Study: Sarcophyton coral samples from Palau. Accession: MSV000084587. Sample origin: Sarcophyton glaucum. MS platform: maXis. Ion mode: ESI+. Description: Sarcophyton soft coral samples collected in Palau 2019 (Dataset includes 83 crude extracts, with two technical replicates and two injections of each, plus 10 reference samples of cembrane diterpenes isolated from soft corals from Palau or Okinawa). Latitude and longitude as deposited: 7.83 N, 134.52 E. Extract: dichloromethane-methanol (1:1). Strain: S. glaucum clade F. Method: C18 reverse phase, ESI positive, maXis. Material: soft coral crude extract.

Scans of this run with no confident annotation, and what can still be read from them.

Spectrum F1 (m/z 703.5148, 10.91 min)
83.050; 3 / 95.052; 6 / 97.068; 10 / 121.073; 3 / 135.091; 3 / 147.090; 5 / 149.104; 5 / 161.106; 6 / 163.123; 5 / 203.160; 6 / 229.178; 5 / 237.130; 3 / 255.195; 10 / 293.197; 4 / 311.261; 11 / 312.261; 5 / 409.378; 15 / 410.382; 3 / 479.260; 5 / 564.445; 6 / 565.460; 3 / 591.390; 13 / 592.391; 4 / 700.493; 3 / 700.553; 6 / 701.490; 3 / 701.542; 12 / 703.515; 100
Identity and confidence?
By mass alone: 163.123 C10H15N2+.

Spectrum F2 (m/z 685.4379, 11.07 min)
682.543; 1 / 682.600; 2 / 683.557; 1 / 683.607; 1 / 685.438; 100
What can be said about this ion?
The ion is C42H63NaO4P+. Another ion of the same compound would help confirm this.

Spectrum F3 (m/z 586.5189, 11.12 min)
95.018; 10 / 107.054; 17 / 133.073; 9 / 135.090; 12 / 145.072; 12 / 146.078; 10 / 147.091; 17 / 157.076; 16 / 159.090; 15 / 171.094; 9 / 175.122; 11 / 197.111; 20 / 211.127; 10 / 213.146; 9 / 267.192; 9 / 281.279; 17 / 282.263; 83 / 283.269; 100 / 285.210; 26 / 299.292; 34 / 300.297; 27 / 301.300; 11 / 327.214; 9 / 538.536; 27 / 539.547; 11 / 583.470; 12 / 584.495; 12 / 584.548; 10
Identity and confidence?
By mass alone: 157.076 C10H9N2+.

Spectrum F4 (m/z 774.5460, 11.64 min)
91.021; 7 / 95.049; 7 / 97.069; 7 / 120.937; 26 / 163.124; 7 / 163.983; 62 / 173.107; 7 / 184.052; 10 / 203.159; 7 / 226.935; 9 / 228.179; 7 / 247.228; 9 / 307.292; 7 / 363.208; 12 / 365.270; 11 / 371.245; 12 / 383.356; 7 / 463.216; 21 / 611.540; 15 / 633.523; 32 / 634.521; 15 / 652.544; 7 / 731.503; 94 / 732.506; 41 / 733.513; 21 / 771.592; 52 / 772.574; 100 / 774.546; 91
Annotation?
By mass alone: 173.107 C11H13N2+, 95.049 C6H7O+.

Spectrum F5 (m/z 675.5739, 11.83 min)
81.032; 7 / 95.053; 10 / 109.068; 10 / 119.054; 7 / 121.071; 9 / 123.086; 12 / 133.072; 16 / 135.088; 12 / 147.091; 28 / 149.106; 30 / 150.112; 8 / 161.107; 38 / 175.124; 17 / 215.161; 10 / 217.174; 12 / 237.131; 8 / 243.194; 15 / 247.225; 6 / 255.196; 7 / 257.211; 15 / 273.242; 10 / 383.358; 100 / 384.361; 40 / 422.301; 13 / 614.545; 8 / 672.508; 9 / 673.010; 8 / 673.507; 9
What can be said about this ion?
By mass alone: 161.107 C10H13N2+, 150.112 C6H16NO3+.

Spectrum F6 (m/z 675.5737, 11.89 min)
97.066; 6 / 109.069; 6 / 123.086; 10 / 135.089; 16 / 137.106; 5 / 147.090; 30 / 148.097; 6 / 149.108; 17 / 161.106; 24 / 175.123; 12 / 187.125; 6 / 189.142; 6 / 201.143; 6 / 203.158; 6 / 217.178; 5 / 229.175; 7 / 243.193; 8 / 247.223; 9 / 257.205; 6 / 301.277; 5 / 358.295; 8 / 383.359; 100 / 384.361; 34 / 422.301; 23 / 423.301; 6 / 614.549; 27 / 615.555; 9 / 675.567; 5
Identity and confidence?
By mass alone: 149.108 C9H13N2+, 148.097 C6H14NO3+.

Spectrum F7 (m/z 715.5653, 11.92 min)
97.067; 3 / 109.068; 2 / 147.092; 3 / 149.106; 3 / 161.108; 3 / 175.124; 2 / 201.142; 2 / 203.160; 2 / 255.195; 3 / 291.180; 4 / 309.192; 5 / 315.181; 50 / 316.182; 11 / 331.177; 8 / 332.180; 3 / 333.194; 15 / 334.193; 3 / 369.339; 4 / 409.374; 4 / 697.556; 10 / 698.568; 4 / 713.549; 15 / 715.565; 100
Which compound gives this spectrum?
By mass alone: 161.108 C10H13N2+.

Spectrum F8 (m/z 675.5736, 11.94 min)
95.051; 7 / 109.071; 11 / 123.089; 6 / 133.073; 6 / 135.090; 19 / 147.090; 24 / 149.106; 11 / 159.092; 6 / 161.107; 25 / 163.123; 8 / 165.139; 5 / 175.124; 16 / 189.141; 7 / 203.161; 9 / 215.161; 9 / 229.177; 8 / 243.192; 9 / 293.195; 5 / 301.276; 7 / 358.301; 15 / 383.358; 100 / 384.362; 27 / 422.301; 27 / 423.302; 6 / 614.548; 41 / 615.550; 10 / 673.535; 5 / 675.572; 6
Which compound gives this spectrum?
By mass alone: 163.123 C10H15N2+, 161.107 C10H13N2+.

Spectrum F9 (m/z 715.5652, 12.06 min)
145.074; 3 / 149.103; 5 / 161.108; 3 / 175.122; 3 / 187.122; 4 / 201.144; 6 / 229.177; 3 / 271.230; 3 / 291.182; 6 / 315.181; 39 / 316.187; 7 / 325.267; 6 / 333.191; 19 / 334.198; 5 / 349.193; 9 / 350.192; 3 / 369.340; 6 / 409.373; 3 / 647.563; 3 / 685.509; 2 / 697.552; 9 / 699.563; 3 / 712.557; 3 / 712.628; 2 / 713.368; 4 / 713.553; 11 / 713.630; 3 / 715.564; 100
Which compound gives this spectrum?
Best ion formula, uncertain: C41H80O7P+.

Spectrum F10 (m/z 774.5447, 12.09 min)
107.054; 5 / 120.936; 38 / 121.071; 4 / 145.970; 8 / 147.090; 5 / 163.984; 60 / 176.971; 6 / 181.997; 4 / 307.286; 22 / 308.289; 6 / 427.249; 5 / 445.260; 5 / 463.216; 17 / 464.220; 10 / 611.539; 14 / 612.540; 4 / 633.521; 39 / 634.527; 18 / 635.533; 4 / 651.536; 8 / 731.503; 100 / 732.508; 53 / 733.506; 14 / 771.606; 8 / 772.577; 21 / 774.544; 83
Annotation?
Best ion formula, uncertain: C43H78NNaO7P+. Another ion of the same compound would help confirm this.

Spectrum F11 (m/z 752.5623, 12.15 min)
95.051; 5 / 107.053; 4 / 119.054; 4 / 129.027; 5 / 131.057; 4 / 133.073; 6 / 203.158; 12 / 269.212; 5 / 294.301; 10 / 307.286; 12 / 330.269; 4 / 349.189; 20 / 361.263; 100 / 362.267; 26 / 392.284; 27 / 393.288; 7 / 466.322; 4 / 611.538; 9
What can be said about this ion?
The ion is C43H79NO7P+. This scan alone may not settle the call.

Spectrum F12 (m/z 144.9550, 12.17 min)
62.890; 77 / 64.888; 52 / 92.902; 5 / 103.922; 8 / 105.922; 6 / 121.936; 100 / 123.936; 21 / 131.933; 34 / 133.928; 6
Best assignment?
Likely inorganic or metal-containing ion. Estimated probability 0.80.

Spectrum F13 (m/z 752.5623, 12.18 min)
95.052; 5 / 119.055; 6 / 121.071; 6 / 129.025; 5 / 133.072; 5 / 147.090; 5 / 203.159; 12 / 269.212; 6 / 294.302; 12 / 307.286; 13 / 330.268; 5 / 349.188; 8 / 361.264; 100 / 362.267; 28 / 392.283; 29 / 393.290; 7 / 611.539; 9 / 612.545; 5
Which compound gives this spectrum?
The ion is C43H79NO7P+. This scan alone may not settle the call.

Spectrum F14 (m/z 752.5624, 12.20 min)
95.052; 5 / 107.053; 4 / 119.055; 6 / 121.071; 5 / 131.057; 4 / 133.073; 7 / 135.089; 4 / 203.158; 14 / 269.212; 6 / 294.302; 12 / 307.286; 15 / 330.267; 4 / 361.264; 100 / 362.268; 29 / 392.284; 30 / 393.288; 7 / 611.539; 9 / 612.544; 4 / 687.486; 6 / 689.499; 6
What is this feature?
Best ion formula, uncertain: C43H79NO7P+. This scan alone may not settle the call.

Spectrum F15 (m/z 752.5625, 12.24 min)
119.055; 5 / 131.058; 6 / 133.072; 5 / 135.089; 4 / 161.107; 4 / 203.159; 12 / 269.211; 5 = C16H29O3+ / 294.303; 10 / 307.287; 12 / 330.266; 5 / 361.264; 100 / 362.266; 27 / 392.284; 35 / 393.288; 5 / 611.538; 10 = C41H71O3+ (loss of C2H8NO4P) / 612.542; 6 / 687.482; 7 / 689.498; 6
Identity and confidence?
A weak lead: PE O-38:5, C43H78NO7P, [M+H]+. This scan alone may not settle the call. Estimated probability 0.58.

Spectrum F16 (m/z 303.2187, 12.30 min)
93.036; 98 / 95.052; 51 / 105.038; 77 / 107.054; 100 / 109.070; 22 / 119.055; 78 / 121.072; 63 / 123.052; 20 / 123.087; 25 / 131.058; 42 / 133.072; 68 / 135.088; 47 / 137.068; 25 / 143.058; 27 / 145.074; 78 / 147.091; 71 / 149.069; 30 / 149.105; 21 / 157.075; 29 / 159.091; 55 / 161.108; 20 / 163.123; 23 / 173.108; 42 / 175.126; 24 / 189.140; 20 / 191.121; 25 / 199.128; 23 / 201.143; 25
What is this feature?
By mass alone: 163.123 C10H15N2+, 161.108 C10H13N2+, 157.075 C10H9N2+.

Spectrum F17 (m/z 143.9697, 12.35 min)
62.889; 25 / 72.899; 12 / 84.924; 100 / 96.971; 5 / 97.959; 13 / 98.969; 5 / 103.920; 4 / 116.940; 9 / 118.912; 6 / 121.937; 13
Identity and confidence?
Likely inorganic or metal-containing ion. Estimated probability 0.80.

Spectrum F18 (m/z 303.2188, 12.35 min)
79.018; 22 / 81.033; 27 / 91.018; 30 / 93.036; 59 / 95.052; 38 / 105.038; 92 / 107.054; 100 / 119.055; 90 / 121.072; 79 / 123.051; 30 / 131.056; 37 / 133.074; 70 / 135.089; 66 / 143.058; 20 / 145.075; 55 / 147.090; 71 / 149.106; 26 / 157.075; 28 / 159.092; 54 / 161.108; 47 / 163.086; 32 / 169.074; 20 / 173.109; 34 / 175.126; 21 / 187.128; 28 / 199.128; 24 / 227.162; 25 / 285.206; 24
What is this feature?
By mass alone: 81.033 C5H5O+, 79.018 C5H3O+.

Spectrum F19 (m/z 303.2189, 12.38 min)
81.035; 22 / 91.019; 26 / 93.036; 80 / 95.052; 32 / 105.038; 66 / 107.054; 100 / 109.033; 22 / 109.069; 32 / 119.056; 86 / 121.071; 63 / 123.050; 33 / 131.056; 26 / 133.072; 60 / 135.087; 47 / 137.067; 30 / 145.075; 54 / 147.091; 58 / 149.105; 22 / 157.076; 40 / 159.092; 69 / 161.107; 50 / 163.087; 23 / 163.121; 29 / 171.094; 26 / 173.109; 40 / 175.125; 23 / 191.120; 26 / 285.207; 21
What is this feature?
Mass differences fit H2O to 285.207. By mass alone: 157.076 C10H9N2+.
